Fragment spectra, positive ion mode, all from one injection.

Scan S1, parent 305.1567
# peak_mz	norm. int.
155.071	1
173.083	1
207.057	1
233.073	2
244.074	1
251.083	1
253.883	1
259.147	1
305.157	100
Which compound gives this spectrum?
Ion formula probably C12H26NaO7+. This scan alone may not settle the call. It comes off at 96 s.

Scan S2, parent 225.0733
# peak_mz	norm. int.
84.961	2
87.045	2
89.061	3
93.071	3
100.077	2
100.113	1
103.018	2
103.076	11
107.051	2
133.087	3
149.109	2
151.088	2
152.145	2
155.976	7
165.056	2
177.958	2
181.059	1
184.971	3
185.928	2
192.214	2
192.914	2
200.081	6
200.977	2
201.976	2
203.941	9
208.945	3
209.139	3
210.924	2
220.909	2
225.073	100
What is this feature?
The ion is C9H14NaO5+. This ion alone may not settle the call. It comes off at 96 s.

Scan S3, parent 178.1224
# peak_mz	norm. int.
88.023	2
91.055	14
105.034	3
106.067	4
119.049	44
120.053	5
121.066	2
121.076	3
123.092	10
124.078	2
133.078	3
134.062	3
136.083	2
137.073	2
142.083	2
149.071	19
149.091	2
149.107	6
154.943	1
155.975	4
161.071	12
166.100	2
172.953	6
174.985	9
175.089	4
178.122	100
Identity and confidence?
Ion formula probably C11H16NO+. It comes off at 97 s.

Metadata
Source: Homo sapiens
MS platform: Q Exactive
Preparation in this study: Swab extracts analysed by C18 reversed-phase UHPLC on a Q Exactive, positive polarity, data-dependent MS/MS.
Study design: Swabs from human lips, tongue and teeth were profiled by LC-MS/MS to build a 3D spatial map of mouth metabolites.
Material: mouth swab
Method: C18 RP-UHPLC, Q Exactive, positive mode
Title: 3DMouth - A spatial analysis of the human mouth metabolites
Keywords: Human, Swab, Mouth, Teeth
